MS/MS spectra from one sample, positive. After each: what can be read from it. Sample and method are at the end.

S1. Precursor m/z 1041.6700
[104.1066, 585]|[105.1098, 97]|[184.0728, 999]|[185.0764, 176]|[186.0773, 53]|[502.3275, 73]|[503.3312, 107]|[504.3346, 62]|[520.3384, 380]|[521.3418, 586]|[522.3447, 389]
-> Tentative composition C52H101N2O14P2+. What was isolated is the M+2 isotope of that ion. Retention 6.8 min.

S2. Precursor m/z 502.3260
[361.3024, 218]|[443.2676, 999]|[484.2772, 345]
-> Tentative composition C26H49NO6P+. A better scan would help confirm this. Retention 6.8 min.

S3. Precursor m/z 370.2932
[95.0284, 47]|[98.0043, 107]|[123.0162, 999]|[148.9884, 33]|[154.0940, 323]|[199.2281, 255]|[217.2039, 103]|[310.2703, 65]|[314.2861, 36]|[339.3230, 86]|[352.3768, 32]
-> Tentative composition C21H40NO4+. Some main peaks are unassigned, so the spectrum may be mixed. Retention 6.9 min.

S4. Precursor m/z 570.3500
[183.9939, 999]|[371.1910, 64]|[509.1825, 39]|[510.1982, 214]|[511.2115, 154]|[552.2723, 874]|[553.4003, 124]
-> Tentative composition C30H53NO7P+. A better scan would help confirm this. Some main peaks are unassigned, so the spectrum may be mixed. Retention 7.1 min.

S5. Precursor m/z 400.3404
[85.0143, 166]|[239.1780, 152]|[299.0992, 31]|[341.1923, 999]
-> Tentative composition C23H46NO4+. Some main peaks are unassigned, so the spectrum may be mixed. Retention 7.1 min.

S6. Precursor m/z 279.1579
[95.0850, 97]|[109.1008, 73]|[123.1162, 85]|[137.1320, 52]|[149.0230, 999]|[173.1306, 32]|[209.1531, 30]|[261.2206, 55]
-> C16H23O4+; most likely C16H22O4 as [M+H]+. No structure assigned. Class: Benzene and substituted derivatives. Retention 7.2 min.
Annotated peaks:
- 149.0230 = C8H5O3+
- 137.1320 = C10H17+
- 123.1162 = C9H15+
- 109.1008 = C8H13+
- 95.0850 = C7H11+
Chance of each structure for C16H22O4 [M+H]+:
- Dibutyl phthalate, CCCCOC(=O)c1ccccc1C(=O)OCCCC, p=0.30
- Diisobutyl phthalate, CC(C)COC(=O)c1ccccc1C(=O)OCC(C)C, p=0.07
- MEHP, CCCCC(CC)COC(=O)c1ccccc1C(=O)O, p=0.05
- none of these, p=0.58

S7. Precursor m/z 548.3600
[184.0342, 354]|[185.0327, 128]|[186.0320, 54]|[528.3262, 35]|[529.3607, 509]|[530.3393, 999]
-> The ion is C28H53NO7P+. What was isolated is the M+2 isotope of that ion. Retention 7.2 min.

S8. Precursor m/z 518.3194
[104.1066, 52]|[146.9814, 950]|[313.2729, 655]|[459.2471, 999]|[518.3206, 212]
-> Tentatively the lipid LPC 16:0 (C24H50NO7P, [M+Na]+). Retention 7.3 min.
Annotated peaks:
- 518.3206 = C24H50NNaO7P+ (precursor)
- 459.2471 = C21H41NaO7P+
- 313.2729 = C19H37O3+
- 146.9814 = C2H5NaO4P+
- 104.1066 = C5H14NO+

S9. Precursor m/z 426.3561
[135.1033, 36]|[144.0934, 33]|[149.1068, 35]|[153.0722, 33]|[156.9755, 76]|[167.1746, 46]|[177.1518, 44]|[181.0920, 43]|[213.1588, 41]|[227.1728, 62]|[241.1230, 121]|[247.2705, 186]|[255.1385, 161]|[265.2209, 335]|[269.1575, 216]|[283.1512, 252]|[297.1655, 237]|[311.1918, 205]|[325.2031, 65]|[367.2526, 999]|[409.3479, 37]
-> Tentative composition C25H48NO4+. A better scan would help confirm this. Some main peaks are unassigned, so the spectrum may be mixed. Retention 7.4 min.

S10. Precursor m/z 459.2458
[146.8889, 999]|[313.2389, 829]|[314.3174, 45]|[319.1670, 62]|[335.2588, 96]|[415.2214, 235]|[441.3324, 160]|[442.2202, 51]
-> Tentative composition C21H41NaO7P+. A better scan would help confirm this. Retention 7.6 min.

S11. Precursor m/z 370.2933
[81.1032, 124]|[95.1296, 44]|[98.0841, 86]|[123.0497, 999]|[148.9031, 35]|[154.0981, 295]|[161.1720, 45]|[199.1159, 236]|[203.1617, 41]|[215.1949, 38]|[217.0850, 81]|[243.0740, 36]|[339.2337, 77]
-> Tentative composition C21H40NO4+. Some main peaks are unassigned, so the spectrum may be mixed. Retention 7.6 min.

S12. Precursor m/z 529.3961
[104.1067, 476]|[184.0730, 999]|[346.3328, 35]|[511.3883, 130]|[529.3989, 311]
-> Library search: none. Formula candidates: C32H53N2O4+, score 0.57; C25H58N2O7P+, score 0.39. Top candidate: [M+H]+ of C32H52N2O4. Assuming C32H53N2O4+: main product ions: 511.3883 C32H51N2O3+, 104.1067 C5H14NO+. Mass differences fit H2O to 511.3883. Retention 7.6 min.

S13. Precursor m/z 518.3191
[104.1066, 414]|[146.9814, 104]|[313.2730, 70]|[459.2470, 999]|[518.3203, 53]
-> Probably LPC 16:0, C24H50NO7P, as [M+Na]+. Retention 7.6 min.
Annotated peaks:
- 518.3203 = C24H50NNaO7P+ (precursor)
- 459.2470 = C21H41NaO7P+
- 313.2730 = C19H37O3+
- 146.9814 = C2H5NaO4P+
- 104.1066 = C5H14NO+

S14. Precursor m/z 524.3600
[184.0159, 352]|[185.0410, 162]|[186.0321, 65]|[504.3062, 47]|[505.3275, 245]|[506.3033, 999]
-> The ion is C26H53NO7P+. What was isolated is the M+2 isotope of that ion. Retention 7.6 min.

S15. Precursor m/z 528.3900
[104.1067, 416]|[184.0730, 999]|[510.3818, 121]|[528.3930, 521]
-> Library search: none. No confident formula. Mass differences fit H2O to 510.3818. By mass alone: 104.1067 C5H14NO+. Retention 7.7 min.

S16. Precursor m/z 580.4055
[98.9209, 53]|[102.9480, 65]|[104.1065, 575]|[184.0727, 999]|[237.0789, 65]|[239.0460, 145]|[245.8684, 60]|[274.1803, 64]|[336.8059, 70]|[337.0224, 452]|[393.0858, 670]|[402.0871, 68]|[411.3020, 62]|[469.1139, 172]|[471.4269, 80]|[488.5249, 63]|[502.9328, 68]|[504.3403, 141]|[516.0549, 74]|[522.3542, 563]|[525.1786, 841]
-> Tentative composition C28H59N3O7P+. A better scan would help confirm this. Retention 7.7 min.
Annotated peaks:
- 522.3542 = C26H53NO7P+
- 274.1803 = C17H24NO2+
- 239.0460 = C11H12O4P+
- 184.0727 = C5H15NO4P+
- 104.1065 = C5H14NO+

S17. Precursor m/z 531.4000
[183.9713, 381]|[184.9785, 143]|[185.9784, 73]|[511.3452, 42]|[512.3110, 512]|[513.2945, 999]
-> Tentative composition C33H55O5+. A better scan would help confirm this. Some main peaks are unassigned, so the spectrum may be mixed. Retention 7.7 min.

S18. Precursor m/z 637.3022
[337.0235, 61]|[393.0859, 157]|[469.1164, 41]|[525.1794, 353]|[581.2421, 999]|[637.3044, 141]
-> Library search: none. Formula candidates: C29H49O15+, score 0.73. Top candidate: [M+H]+ of C29H48O15. Assuming C29H49O15+: peaks explained: 581.2421 C25H41O15+, 525.1794 C21H33O15+, 469.1164 C17H25O15+, 393.0859 C11H21O15+, 337.0235 C7H13O15+. Mass differences fit C4H8 to 581.2421. Retention 7.7 min.

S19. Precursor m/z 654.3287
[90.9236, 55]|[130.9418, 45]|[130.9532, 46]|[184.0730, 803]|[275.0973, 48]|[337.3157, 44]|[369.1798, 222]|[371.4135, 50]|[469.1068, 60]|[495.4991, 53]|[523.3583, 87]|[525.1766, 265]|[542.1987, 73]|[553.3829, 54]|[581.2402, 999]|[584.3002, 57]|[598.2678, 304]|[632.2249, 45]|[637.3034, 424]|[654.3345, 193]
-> Tentative composition C33H54NO8P2+. Retention 7.7 min.
Annotated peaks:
- 654.3345 = C33H54NO8P2+ (precursor)
- 637.3034 = C33H51O8P2+
- 598.2678 = C29H46NO8P2+
- 581.2402 = C29H43O8P2+
- 525.1766 = C25H35O8P2+
- 369.1798 = C19H30O5P+
- 184.0730 = C5H15NO4P+
- 130.9532 = C3O4P+

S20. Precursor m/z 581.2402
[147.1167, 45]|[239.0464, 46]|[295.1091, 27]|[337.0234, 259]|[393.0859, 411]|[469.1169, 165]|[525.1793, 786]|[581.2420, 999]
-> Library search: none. Formula candidates: C29H43O8P2+, score 0.17. Mass differences fit C4H8 to 525.1793. By mass alone: 147.1167 C11H15+. Retention 7.9 min.

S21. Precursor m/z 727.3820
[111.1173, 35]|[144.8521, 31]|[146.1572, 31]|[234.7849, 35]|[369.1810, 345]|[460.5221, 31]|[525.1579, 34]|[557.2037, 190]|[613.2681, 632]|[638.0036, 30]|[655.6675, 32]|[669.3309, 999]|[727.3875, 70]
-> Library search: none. Formula candidates: C32H59N2O16+, score 0.12. Retention 8.0 min.

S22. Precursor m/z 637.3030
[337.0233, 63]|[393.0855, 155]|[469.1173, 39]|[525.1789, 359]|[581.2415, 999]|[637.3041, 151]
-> Tentative composition C33H51O8P2+. Another ion of the same compound would help confirm this. Retention 8.1 min.
Annotated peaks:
- 637.3041 = C33H51O8P2+ (precursor)
- 581.2415 = C29H43O8P2+
- 525.1789 = C25H35O8P2+
- 393.0855 = C15H23O8P2+
- 337.0233 = C11H15O8P2+

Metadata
Organism or sample type: Homo sapiens
Instrument: LTQ Velos ETD
Sample: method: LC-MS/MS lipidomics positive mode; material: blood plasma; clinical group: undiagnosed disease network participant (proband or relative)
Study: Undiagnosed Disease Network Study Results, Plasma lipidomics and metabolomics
